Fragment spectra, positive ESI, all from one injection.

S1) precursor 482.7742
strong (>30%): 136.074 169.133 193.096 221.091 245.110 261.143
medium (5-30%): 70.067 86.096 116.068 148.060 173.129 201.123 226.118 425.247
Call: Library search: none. No confident formula. Low-mass fragments fit 86.096 C5H12N+. Commonly read as 86.096 (leucine or isoleucine immonium), though other structures fit. RT = 177 s

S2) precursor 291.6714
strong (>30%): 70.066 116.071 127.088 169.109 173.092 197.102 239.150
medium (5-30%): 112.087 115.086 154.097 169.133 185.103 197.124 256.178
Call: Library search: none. No confident formula. RT = 41 s

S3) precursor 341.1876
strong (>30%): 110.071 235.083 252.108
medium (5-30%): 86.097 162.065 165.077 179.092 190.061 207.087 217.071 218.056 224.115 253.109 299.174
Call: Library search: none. No confident formula. Low-mass fragments fit 110.071 C5H8N3+, 86.097 C5H12N+. Commonly read as 110.071 (histidine immonium), 86.097 (leucine or isoleucine immonium), though other structures fit. RT = 76 s

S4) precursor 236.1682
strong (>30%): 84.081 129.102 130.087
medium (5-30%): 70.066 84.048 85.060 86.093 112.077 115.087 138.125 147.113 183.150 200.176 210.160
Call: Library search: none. No confident formula. RT = 32 s

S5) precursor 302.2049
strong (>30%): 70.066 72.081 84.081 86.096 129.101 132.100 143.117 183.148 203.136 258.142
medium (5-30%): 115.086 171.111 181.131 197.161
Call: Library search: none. No confident formula. Low-mass fragments fit 115.086 C5H11N2O+, 86.096 C5H12N+, 84.081 C5H10N+, 72.081 C4H10N+. Commonly read as 86.096 (leucine or isoleucine immonium), 84.081 (lysine or pipecolate immonium), though other structures fit. RT = 182 s

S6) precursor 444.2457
strong (>30%): 86.097 [C5H12N+] 101.071 [C4H9N2O+] 116.071 [C5H10NO2+] 147.076 [C5H11N2O3+] 173.128 [C8H17N2O2+] 216.098 [C8H14N3O4+] 226.118 [C10H16N3O3+] 227.103 [C10H15N2O4+] 244.129 [C10H18N3O4+]
medium (5-30%): 70.066 84.045 183.113 [C9H15N2O2+] 245.115 311.171 [C14H23N4O4+]
Call: Likely formula C19H33N5O7 ([M+H]+, ion C19H34N5O7+). A better scan would help confirm this. Estimated probability 0.82. RT = 56 s

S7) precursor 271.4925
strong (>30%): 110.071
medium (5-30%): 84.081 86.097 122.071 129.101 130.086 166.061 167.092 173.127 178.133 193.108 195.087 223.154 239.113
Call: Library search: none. No confident formula. RT = 35 s

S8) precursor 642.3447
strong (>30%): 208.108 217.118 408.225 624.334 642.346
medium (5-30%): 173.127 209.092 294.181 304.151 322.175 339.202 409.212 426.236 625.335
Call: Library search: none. No confident formula. Losses from the precursor: H2O to 624.334. RT = 146 s

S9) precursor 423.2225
strong (>30%): 86.096 [C5H12N+] 116.069 120.080 [C8H10N+] 131.117 [C6H15N2O+] 136.075 [C8H10NO+] 173.091 [C7H13N2O3+] 182.081 [C9H12NO3+] 247.107 [C13H15N2O3+] 292.129 [C14H18N3O4+] 293.114 [C14H17N2O5+]
medium (5-30%): 165.054 [C9H9O3+] 176.106 [C11H14NO+] 208.097 [C11H14NO3+] 242.148
Call: Tentatively Leu-Gln-Tyr, CC(C)CC(N)C(=O)NC(CCC(N)=O)C(=O)NC(Cc1ccc(O)cc1)C(=O)O or a related isomer (C20H30N4O6, [M+H]+). Estimated probability 0.52. RT = 159 s.
Structure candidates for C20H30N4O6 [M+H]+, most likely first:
Leu-Gln-Tyr, CC(C)CC(N)C(=O)NC(CCC(N)=O)C(=O)NC(Cc1ccc(O)cc1)C(=O)O (0.41)
Ile-Gln-Tyr, CCC(C)C(N)C(=O)NC(CCC(N)=O)C(=O)NC(Cc1ccc(O)cc1)C(=O)O (0.16)
other (0.43)

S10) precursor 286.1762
strong (>30%): 70.066 [C4H8N+] 84.081 [C5H10N+] 129.102 [C6H13N2O+] 183.149 [C10H19N2O+]
medium (5-30%): 72.081 [C4H10N+] 84.045 [C4H6NO+] 102.055 [C4H8NO2+] 130.049 [C5H8NO3+] 138.128 [C9H16N+] 181.132 200.174 210.157 211.147 245.114
Call: Likely formula C13H23N3O4 ([M+H]+, ion C13H24N3O4+). A better scan would help confirm this. Estimated probability 0.85. RT = 43 s

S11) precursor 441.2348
strong (>30%): 245.113 [C10H17N2O5+]
medium (5-30%): 70.067 86.097 [C5H12N+] 101.070 [C4H9N2O+] 116.071 [C5H10NO2+] 129.103 [C6H13N2O+] 171.149 [C9H19N2O+] 183.148 [C10H19N2O+] 226.118 [C10H16N3O3+] 227.102 [C10H15N2O4+] 230.115 246.115 327.239 [C16H31N4O3+]
weak (<5%): 84.081 [C5H10N+]
Call: Best ion formula, uncertain: C20H33N4O7+. A better scan would help confirm this. Estimated probability 0.56. RT = 50 s

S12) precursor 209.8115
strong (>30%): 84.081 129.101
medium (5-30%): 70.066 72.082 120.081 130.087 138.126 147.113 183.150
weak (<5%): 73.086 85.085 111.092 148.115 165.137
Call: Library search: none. No confident formula. RT = 34 s

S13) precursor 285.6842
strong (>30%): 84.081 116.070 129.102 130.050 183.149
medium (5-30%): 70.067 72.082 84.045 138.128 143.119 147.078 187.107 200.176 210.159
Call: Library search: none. No confident formula. RT = 29 s

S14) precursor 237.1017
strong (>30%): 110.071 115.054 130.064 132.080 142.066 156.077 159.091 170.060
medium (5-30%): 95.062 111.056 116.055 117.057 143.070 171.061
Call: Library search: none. No confident formula. Low-mass fragments fit 130.064 C9H8N+, 115.054 C9H7+. Commonly read as 130.064 (indole methylene), though other structures fit. RT = 75 s

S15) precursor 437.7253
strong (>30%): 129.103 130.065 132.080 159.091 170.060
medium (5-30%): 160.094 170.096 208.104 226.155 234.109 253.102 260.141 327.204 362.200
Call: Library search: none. No confident formula. Low-mass fragments fit 170.096 C12H12N+, 159.091 C10H11N2+, 132.080 C9H10N+, 130.065 C9H8N+. Commonly read as 159.091 (tryptophan immonium), 130.065 (indole methylene), though other structures fit. RT = 94 s

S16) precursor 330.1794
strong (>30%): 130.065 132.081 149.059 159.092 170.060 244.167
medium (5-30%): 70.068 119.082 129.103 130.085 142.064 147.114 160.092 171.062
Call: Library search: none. No confident formula. Low-mass fragments fit 142.064 C10H8N+, 132.081 C9H10N+, 130.065 C9H8N+. Commonly read as 130.065 (indole methylene), though other structures fit. RT = 63 s

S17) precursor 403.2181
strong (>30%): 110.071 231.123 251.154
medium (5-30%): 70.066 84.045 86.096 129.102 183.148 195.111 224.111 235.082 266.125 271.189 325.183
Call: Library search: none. No confident formula. Low-mass fragments fit 129.102 C6H13N2O+, 110.071 C5H8N3+, 86.096 C5H12N+, 84.045 C4H6NO+, 70.066 C4H8N+. Commonly read as 110.071 (histidine immonium), 86.096 (leucine or isoleucine immonium), 84.045 (glutamate or glutamine fragment), though other structures fit. RT = 173 s

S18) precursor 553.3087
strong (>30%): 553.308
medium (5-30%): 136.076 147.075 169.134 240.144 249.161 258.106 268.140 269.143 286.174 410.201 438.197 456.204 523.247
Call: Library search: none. No confident formula. Low-mass fragments fit 169.134 C9H17N2O+, 136.076 C8H10NO+. Commonly read as 136.076 (tyrosine immonium), though other structures fit. RT = 78 s

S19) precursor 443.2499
strong (>30%): 231.097 [C9H15N2O5+]
medium (5-30%): 70.066 86.098 129.104 159.092 185.166 200.141 232.101
weak (<5%): 260.201 [C17H26NO+]
Call: Best ion formula, uncertain: C20H35N4O7+. The call may need more than this one scan. Estimated probability 0.52. RT = 119 s

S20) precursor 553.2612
strong (>30%): 553.260 [precursor]
medium (5-30%): 240.146 [C12H20N2O3+•] 268.141 [C13H20N2O4+•] 410.209 456.205 523.250 [C23H35N6O8+]
weak (<5%): 136.074 [C6H8N4+•] 169.133 [C9H17N2O+] 258.111 [C13H14N4O2+•] 286.175 [C13H24N3O4+] 310.137 328.144 [C21H18N3O+] 438.191 482.268
Call: Best ion formula, uncertain: C24H37N6O9+. Another ion of the same compound would help confirm this. Estimated probability 0.60. RT = 79 s

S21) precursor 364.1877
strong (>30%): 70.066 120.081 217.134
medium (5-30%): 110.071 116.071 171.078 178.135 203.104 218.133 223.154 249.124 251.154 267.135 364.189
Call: Tentatively Pro-Phe-Thr, CC(O)C(NC(=O)C(Cc1ccccc1)NC(=O)C1CCCN1)C(=O)O or a related isomer (C18H25N3O5, [M+H]+). RT = 74 s

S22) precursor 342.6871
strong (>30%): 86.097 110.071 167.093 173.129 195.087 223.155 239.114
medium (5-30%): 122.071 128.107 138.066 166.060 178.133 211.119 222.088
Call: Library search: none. No confident formula. Low-mass fragments fit 138.066 C6H8N3O+, 128.107 C7H14NO+, 122.071 C6H8N3+, 110.071 C5H8N3+, 86.097 C5H12N+. Commonly read as 110.071 (histidine immonium), 86.097 (leucine or isoleucine immonium), though other structures fit. RT = 88 s

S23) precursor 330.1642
strong (>30%): 84.045 [C4H6NO+] 86.096 [C5H12N+] 126.054 [C6H8NO2+] 132.101 [C6H14NO2+] 171.075
medium (5-30%): 98.060 [C5H8NO+] 153.065 [C7H9N2O2+] 154.048 155.118 [C8H15N2O+] 173.127 181.061 [C8H9N2O3+] 201.120 219.132 244.164 [C11H22N3O3+]
Call: Likely formula C14H23N3O6 ([M+H]+, ion C14H24N3O6+). Class: Carboxylic acids and derivatives. Estimated probability 0.73. RT = 177 s.
Structure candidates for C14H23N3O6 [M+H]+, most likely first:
CC(C)CC(NC(=O)C(CO)NC(=O)C1CCC(=O)N1)C(=O)O (in silico) (0.07)
CCC(C)C(NC(=O)C(CO)NC(=O)C1CCC(=O)N1)C(=O)O (in silico) (0.07)
other (0.86)

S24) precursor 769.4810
strong (>30%): 187.107 [C8H15N2O3+] 199.144 [C10H19N2O2+] 270.181 [C13H24N3O3+] 385.244
medium (5-30%): 116.071 [C5H10NO2+] 171.149 [C9H19N2O+] 188.109 200.148 271.183 386.248
weak (<5%): 286.174 429.210
Call: Likely formula C18H32N4O5 ([2M+H]+, ion C36H65N8O10+). Another ion of the same compound would help confirm this. Estimated probability 0.87. RT = 104 s

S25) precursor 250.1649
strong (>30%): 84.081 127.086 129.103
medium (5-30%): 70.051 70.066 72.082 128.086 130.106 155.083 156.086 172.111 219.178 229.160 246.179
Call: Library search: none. No confident formula. Low-mass fragments fit 127.086 C6H11N2O+, 84.081 C5H10N+. Commonly read as 84.081 (lysine or pipecolate immonium), though other structures fit. RT = 148 s

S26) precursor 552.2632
strong (>30%): 86.096 [C5H12N+] 136.075 [C8H10NO+] 167.081 [C8H11N2O2+] 182.080 [C7H10N4O2+•] 195.075 [C7H9N5O2+•] 212.100 213.085 230.111 240.096 258.107 534.256 [C25H36N5O8+]
medium (5-30%): 241.082 [C10H13N2O5+] 295.167 [C18H21N3O+•] 371.190
Call: Likely formula C25H37N5O9 ([M+H]+, ion C25H38N5O9+). Class: Polypeptides. Estimated probability 0.98. RT = 179 s.
Structure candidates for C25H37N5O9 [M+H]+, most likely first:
CC(C)CC(NC(=O)C(CCC(=O)O)NC(=O)C(N)CCC(N)=O)C(=O)NC(Cc1ccc(O)cc1)C(=O)O (in silico) (0.05)
CCC(C)C(NC(=O)C(CCC(=O)O)NC(=O)C(N)CCC(N)=O)C(=O)NC(Cc1ccc(O)cc1)C(=O)O (in silico) (0.05)
other (0.90)

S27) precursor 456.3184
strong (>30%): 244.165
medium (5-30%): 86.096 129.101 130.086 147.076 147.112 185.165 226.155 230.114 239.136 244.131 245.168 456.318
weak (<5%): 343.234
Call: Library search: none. Ranked ion formulas (unconfirmed): C22H42N5O5+, score 0.09. Low-mass fragments fit 147.112 C6H15N2O2+, 147.076 C5H11N2O3+, 130.086 C6H12NO2+, 86.096 C5H12N+. RT = 28 s

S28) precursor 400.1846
strong (>30%): 204.062 303.132 [C14H20N2NaO4+] 400.185 [precursor]
medium (5-30%): 70.068 136.078 138.054 213.123 [C10H17N2O3+] 214.046 [C7H8N3O5+] 214.124 301.115 [C14H18N2NaO4+] 304.135
weak (<5%): 116.071 [C5H10NO2+]
Call: Tentatively Tyr-Val-Pro, CC(C)C(NC(=O)C(N)Cc1ccc(O)cc1)C(=O)N1CCCC1C(=O)O or a related isomer (C19H27N3O5, [M+Na]+). Class: Carboxylic acids and derivatives. Estimated probability 0.52. RT = 94 s.
Structure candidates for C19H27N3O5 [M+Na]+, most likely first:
Tyr-Val-Pro, CC(C)C(NC(=O)C(N)Cc1ccc(O)cc1)C(=O)N1CCCC1C(=O)O (0.18)
Val-Tyr-Pro, CC(C)C(N)C(=O)NC(Cc1ccc(O)cc1)C(=O)N1CCCC1C(=O)O (0.12)
other (0.70)

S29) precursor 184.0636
strong (>30%): 104.107 [C5H14NO+]
medium (5-30%): 91.054 95.049 119.050 123.044 136.076 184.063 [precursor]
weak (<5%): 60.084 86.097 105.044 105.110 107.050 110.071 137.078
Call: Likely formula C5H13NO4S ([M+H]+, ion C5H14NO4S+). Estimated probability 0.79. RT = 18 s.
Structure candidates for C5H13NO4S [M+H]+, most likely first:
choline sulfate, C[N+](C)(C)CCOS(=O)(=O)[O-] (0.43)
other (0.57)

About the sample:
Source given for the study: food metagenome
MS platform: maXis
Material: food
Method: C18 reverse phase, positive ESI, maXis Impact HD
Extract: ethanol-water
Title: GFOP - Food - Plate1-26;28
Repository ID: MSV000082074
